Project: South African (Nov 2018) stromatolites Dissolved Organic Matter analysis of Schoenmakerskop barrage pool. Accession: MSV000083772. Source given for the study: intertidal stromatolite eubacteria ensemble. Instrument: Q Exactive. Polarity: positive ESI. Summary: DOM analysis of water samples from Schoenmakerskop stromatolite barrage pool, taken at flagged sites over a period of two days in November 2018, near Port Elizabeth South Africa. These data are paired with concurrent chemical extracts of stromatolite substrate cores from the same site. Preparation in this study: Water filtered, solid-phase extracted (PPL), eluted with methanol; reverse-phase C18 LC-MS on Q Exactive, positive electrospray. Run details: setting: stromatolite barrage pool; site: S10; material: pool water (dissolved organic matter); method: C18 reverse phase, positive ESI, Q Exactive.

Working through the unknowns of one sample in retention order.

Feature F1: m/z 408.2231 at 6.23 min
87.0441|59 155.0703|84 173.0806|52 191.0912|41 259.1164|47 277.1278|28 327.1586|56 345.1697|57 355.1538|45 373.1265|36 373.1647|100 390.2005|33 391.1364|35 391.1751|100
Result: The ion is C18H34NO9+. A better scan would help confirm this. Some main peaks are unassigned, so the spectrum may be mixed.

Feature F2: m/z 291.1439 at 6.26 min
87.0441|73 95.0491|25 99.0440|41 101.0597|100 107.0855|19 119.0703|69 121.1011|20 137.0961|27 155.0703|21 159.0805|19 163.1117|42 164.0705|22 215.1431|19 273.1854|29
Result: Likely formula C13H22O7 ([M+H]+, ion C13H23O7+). A better scan would help confirm this.
Assigned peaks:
87.0441 = C4H7O2+
95.0491 = C6H7O+
99.0440 = C5H7O2+
101.0597 = C5H9O2+
107.0855 = C8H11+
119.0703 = C5H11O3+
137.0961 = C9H13O+
155.0703 = C8H11O3+
159.0805 = C11H11O+
163.1117 = C11H15O+

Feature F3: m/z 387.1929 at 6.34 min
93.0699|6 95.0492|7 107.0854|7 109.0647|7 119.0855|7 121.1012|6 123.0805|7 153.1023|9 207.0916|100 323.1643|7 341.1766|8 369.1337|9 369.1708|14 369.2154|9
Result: By mass alone: 153.1023 C8H13N2O+, 123.0805 C8H11O+, 119.0855 C9H11+, 109.0647 C7H9O+, 107.0854 C8H11+, 95.0492 C6H7O+, 93.0699 C7H9+. Ranked ion formulas (unconfirmed): C22H23N6O+ (72% of fragment height). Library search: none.

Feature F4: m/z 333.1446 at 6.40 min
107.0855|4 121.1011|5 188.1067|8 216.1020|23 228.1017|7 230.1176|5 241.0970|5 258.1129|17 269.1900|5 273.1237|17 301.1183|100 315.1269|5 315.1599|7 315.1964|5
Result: Likely formula C17H20N2O5 ([M+H]+, ion C17H21N2O5+).
Assigned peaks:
107.0855 = C8H11+
188.1067 = C12H14NO+
216.1020 = C13H14NO2+
228.1017 = C14H14NO2+
230.1176 = C14H16NO2+
241.0970 = C14H13N2O2+ loss of C3H8O3
258.1129 = C15H16NO3+ loss of C2H5NO2
273.1237 = C15H17N2O3+ loss of C2H4O2
301.1183 = C16H17N2O4+ loss of CH4O

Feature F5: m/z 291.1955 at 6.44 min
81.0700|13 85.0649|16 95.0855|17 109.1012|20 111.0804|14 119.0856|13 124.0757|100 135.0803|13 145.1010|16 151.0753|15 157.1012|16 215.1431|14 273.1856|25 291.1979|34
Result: The ion is C18H27O3+.
Assigned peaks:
81.0700 = C6H9+
85.0649 = C5H9O+
95.0855 = C7H11+
109.1012 = C8H13+
111.0804 = C7H11O+
119.0856 = C9H11+
135.0803 = C9H11O+
145.1010 = C11H13+
151.0753 = C9H11O2+
157.1012 = C12H13+
215.1431 = C15H19O+ loss of C3H8O2
273.1856 = C18H25O2+ loss of H2O
291.1979 = C18H27O3+ (precursor)

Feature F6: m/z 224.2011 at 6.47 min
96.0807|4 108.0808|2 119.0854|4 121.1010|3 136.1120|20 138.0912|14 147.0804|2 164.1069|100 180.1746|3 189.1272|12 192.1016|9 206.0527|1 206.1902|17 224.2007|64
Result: Ion formula probably C14H26NO+.

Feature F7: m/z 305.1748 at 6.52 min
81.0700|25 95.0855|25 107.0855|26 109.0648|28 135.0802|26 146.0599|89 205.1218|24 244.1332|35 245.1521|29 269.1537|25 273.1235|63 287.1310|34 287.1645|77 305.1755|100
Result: The ion is C18H25O4+.
Assigned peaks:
81.0700 = C6H9+
95.0855 = C7H11+
107.0855 = C8H11+
109.0648 = C7H9O+
135.0802 = C9H11O+
205.1218 = C13H17O2+
269.1537 = C18H21O2+ loss of 2 H2O
287.1645 = C18H23O3+ loss of H2O
305.1755 = C18H25O4+ (precursor)

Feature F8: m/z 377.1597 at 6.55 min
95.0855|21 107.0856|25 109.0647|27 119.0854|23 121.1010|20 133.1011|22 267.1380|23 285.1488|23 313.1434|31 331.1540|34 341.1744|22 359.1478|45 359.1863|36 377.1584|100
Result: Likely formula C20H24O7 ([M+H]+, ion C20H25O7+).
Assigned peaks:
95.0855 = C7H11+
107.0856 = C8H11+
109.0647 = C7H9O+
119.0854 = C9H11+
133.1011 = C10H13+
267.1380 = C18H19O2+
285.1488 = C18H21O3+ loss of C2H4O4
313.1434 = C19H21O4+ loss of CH2O2 + H2O
331.1540 = C19H23O5+ loss of CH2O2
359.1478 = C20H23O6+ loss of H2O
377.1584 = C20H25O7+ (precursor)

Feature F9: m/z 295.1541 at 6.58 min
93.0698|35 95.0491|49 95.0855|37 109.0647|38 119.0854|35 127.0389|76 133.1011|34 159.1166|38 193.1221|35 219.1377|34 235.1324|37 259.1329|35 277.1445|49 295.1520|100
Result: Mass differences fit H2O to 277.1445, 2 H2O to 259.1329, C2H4O2 to 235.1324, C6H10O5 to 133.1011. By mass alone: 159.1166 C12H15+, 133.1011 C10H13+, 127.0389 C6H7O3+, 119.0854 C9H11+, 109.0647 C7H9O+, 95.0855 C7H11+, 95.0491 C6H7O+, 93.0698 C7H9+. Formula: undetermined. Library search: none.

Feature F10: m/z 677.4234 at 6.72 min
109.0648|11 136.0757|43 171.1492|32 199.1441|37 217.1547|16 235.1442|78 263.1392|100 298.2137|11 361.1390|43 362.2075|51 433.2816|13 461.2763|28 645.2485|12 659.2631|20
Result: By mass alone: 171.1492 C9H19N2O+, 136.0757 C8H10NO+, 109.0648 C7H9O+. Ranked ion formulas (unconfirmed): C34H57N6O8+ (88% of fragment height). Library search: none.

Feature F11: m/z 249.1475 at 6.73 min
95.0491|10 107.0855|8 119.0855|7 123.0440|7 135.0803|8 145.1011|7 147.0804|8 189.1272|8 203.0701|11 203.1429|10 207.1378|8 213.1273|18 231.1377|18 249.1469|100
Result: Mass differences fit H2O to 231.1377, 2 H2O to 213.1273, CH2O2 to 203.1429, C2H4O2 to 189.1272. By mass alone: 145.1011 C11H13+, 135.0803 C9H11O+, 123.0440 C7H7O2+, 119.0855 C9H11+, 107.0855 C8H11+, 95.0491 C6H7O+. Formula: undetermined. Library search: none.

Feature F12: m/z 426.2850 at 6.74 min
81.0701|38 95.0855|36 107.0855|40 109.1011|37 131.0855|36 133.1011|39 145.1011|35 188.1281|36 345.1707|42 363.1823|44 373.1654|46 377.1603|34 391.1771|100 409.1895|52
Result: By mass alone: 145.1011 C11H13+, 133.1011 C10H13+, 131.0855 C10H11+, 109.1011 C8H13+, 107.0855 C8H11+, 95.0855 C7H11+, 81.0701 C6H9+. Formula: undetermined. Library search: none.

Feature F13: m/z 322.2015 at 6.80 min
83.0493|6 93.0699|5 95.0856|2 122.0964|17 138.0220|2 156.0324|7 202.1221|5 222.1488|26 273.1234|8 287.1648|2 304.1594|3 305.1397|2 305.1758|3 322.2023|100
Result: Likely 3-tigloyloxy-6-(2'-methylenebutyryloxy)-tropane, C=C(CC)C(=O)OC1CC2CC(OC(=O)C(C)=CC)CC1N2C or a close isomer (C18H27NO4, [M+H]+).
Assigned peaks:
83.0493 = C5H7O+
93.0699 = C7H9+
95.0856 = C7H11+
122.0964 = C8H12N+
202.1221 = C13H16NO+
222.1488 = C13H20NO2+
287.1648 = C18H23O3+ loss of H2O + NH3
322.2023 = C18H28NO4+ (precursor)

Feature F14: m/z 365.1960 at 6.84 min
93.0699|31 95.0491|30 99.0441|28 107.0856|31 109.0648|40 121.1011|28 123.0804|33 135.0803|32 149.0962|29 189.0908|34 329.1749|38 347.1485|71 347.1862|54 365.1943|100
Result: The ion is C20H29O6+.
Assigned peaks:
93.0699 = C7H9+
95.0491 = C6H7O+
99.0441 = C5H7O2+
107.0856 = C8H11+
109.0648 = C7H9O+
123.0804 = C8H11O+
135.0803 = C9H11O+
149.0962 = C10H13O+
189.0908 = C12H13O2+
329.1749 = C20H25O4+ loss of 2 H2O
347.1862 = C20H27O5+ loss of H2O
365.1943 = C20H29O6+ (precursor)

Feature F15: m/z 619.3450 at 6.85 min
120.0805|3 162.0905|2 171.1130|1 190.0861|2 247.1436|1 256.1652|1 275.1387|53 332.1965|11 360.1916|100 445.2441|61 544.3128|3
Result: Ion formula probably C30H47N6O8+.
Assigned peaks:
275.1387 = C15H19N2O3+
332.1965 = C18H26N3O3+
360.1916 = C19H26N3O4+
445.2441 = C23H33N4O5+

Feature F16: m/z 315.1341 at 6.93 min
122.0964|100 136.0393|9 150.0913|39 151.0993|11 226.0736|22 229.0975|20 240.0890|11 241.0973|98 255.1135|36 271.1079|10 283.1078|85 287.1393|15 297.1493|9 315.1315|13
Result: Ion formula probably C17H19N2O4+. A better scan would help confirm this.
Assigned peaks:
122.0964 = C8H12N+
136.0393 = C7H6NO2+
150.0913 = C9H12NO+
151.0993 = C9H13NO+•
226.0736 = C13H10N2O2+•
229.0975 = C13H13N2O2+ loss of C4H6O2
240.0890 = C14H12N2O2+•
241.0973 = C14H13N2O2+ loss of C3H6O2
255.1135 = C15H15N2O2+ loss of C2H4O2
271.1079 = C15H15N2O3+ loss of C2H4O
283.1078 = C16H15N2O3+ loss of CH4O
287.1393 = C16H19N2O3+ loss of CO
315.1315 = C17H19N2O4+ (precursor)

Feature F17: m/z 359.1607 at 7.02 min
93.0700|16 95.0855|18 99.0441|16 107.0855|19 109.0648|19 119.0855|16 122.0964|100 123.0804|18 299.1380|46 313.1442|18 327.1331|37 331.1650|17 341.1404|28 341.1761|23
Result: Ion formula probably C19H23N2O5+.
Assigned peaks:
93.0700 = C7H9+
95.0855 = C7H11+
99.0441 = C5H7O2+
107.0855 = C8H11+
109.0648 = C7H9O+
119.0855 = C9H11+
122.0964 = C8H12N+
123.0804 = C8H11O+
299.1380 = C17H19N2O3+ loss of C2H4O2
327.1331 = C18H19N2O4+ loss of CH4O
331.1650 = C18H23N2O4+ loss of CO

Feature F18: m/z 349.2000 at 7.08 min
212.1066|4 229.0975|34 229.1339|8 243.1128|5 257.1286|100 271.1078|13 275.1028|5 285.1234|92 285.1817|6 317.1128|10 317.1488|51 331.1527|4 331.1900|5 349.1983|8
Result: Ion formula probably C20H29O5+. A better scan would help confirm this. Some main peaks are unassigned, so the spectrum may be mixed.

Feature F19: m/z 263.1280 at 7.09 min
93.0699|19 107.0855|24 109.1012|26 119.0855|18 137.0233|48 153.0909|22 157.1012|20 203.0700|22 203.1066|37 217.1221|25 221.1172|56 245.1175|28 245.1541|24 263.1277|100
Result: The ion is C15H19O4+. A better scan would help confirm this.
Assigned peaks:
93.0699 = C7H9+
107.0855 = C8H11+
109.1012 = C8H13+
119.0855 = C9H11+
137.0233 = C7H5O3+
153.0909 = C9H13O2+
157.1012 = C12H13+
203.0700 = C12H11O3+ loss of C3H8O
203.1066 = C13H15O2+ loss of C2H4O2
217.1221 = C14H17O2+ loss of CH2O2
221.1172 = C13H17O3+ loss of C2H2O
245.1175 = C15H17O3+ loss of H2O
263.1277 = C15H19O4+ (precursor)

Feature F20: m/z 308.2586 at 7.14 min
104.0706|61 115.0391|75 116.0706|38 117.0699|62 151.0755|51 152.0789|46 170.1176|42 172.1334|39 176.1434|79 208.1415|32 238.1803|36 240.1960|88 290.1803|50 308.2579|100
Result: Ion formula probably C19H34NO2+.
Assigned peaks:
104.0706 = C4H10NO2+
116.0706 = C5H10NO2+
117.0699 = C9H9+
151.0755 = C9H11O2+
170.1176 = C9H16NO2+
172.1334 = C9H18NO2+
176.1434 = C12H18N+
238.1803 = C14H24NO2+ loss of C5H10
240.1960 = C14H26NO2+ loss of C5H8
308.2579 = C19H34NO2+ (precursor)

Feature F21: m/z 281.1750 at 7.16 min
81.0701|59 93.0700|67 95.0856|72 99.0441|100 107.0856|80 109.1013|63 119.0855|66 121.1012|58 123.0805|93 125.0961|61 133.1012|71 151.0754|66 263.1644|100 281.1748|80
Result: The ion is C16H25O4+. A better scan would help confirm this.
Assigned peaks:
81.0701 = C6H9+
93.0700 = C7H9+
95.0856 = C7H11+
99.0441 = C5H7O2+
107.0856 = C8H11+
109.1013 = C8H13+
119.0855 = C9H11+
123.0805 = C8H11O+
125.0961 = C8H13O+
133.1012 = C10H13+
151.0754 = C9H11O2+
263.1644 = C16H23O3+ loss of H2O
281.1748 = C16H25O4+ (precursor)

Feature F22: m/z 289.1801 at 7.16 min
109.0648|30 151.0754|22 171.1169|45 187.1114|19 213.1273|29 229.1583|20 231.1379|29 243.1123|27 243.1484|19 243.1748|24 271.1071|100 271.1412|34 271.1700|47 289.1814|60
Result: The ion is C18H25O3+.
Assigned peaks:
109.0648 = C7H9O+
151.0754 = C9H11O2+
171.1169 = C13H15+
187.1114 = C13H15O+
213.1273 = C15H17O+ loss of C3H8O2
229.1583 = C16H21O+ loss of C2H4O2
231.1379 = C15H19O2+ loss of C3H6O
243.1748 = C17H23O+ loss of CH2O2
271.1700 = C18H23O2+ loss of H2O
289.1814 = C18H25O3+ (precursor)

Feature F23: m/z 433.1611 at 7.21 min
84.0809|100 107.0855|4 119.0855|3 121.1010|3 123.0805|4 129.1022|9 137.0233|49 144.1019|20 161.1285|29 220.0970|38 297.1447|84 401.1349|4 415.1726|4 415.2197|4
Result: Likely methyl (2S)-2,6-bis[(2,3-dihydroxybenzoyl)amino]hexanoate, COC(=O)C(CCCCNC(=O)c1cccc(O)c1O)NC(=O)c1cccc(O)c1O (C21H24N2O8, [M+H]+). Class: Benzene and substituted derivatives.
Assigned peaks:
84.0809 = C5H10N+
129.1022 = C6H13N2O+
137.0233 = C7H5O3+ (*C(=O)c1cccc(O)c1O)
144.1019 = C7H14NO2+
161.1285 = C7H17N2O2+
220.0970 = C12H14NO3+
297.1447 = C14H21N2O5+
401.1349 = C20H21N2O7+ loss of CH4O
Candidates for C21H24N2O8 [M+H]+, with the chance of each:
methyl (2S)-2,6-bis[(2,3-dihydroxybenzoyl)amino]hexanoate, COC(=O)C(CCCCNC(=O)c1cccc(O)c1O)NC(=O)c1cccc(O)c1O: 73%
methyl 2,6-bis[(3,4-dihydroxybenzoyl)amino]hexanoate, COC(=O)C(CCCCNC(=O)c1ccc(O)c(O)c1)NC(=O)c1ccc(O)c(O)c1: 4%
none of these: 23%

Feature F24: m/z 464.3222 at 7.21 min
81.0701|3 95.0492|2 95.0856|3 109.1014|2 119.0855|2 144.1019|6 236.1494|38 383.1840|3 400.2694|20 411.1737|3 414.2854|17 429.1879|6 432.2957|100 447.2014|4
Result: Ion formula probably C23H46NO8+.
Assigned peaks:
144.1019 = C7H14NO2+
236.1494 = C10H22NO5+
400.2694 = C21H38NO6+ loss of C2H8O2
414.2854 = C22H40NO6+ loss of CH6O2
432.2957 = C22H42NO7+ loss of CH4O

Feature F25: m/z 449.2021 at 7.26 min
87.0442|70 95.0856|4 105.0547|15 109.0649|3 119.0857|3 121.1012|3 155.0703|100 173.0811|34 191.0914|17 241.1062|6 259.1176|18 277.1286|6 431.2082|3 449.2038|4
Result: Tentatively CC(O)CC(=O)OC(C)CC(=O)OC(C)CC(=O)OC(C)CC(=O)OC(C)CC(=O)O or a related isomer (C20H32O11, [M+H]+). Class: Carboxylic acids and derivatives.
Assigned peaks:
87.0442 = C4H7O2+
105.0547 = C4H9O3+
155.0703 = C8H11O3+
173.0811 = C8H13O4+
191.0914 = C8H15O5+
241.1062 = C12H17O5+
259.1176 = C12H19O6+
277.1286 = C12H21O7+
449.2038 = C20H33O11+ (precursor)
Candidates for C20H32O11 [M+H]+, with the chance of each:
CC(O)CC(=O)OC(C)CC(=O)OC(C)CC(=O)OC(C)CC(=O)OC(C)CC(=O)O: 31%
none of these: 69%

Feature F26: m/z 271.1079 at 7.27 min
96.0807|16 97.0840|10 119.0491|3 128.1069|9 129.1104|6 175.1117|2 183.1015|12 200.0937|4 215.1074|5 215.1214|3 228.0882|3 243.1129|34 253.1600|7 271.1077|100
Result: Likely formula C15H14N2O3 ([M+H]+, ion C15H15N2O3+).
Assigned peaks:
96.0807 = C6H10N+
119.0491 = C8H7O+
175.1117 = C12H15O+ loss of C3N2O2
200.0937 = C12H12N2O+•
215.1074 = C14H15O2+ loss of CN2O
243.1129 = C14H15N2O2+ loss of CO
271.1077 = C15H15N2O3+ (precursor)

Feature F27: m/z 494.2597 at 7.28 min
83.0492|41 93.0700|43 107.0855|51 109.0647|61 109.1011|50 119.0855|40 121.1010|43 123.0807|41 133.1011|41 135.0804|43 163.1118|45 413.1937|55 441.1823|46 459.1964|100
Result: Ion formula probably C22H40NO11+. This spectrum alone may not be enough to confirm it.
Assigned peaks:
83.0492 = C5H7O+
93.0700 = C7H9+
107.0855 = C8H11+
109.0647 = C7H9O+
109.1011 = C8H13+
119.0855 = C9H11+
123.0807 = C8H11O+
133.1011 = C10H13+
135.0804 = C9H11O+
163.1118 = C11H15O+

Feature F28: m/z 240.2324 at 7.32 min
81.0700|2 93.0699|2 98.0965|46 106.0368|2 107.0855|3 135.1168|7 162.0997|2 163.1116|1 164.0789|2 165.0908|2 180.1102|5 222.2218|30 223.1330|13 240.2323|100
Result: Likely formula C15H29NO ([M+H]+, ion C15H30NO+).
Assigned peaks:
98.0965 = C6H12N+
107.0855 = C8H11+
222.2218 = C15H28N+ loss of H2O
240.2323 = C15H30NO+ (precursor)

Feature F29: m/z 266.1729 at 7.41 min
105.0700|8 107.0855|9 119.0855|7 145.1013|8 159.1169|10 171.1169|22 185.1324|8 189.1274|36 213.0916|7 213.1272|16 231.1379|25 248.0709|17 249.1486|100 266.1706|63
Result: Formula: undetermined. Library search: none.
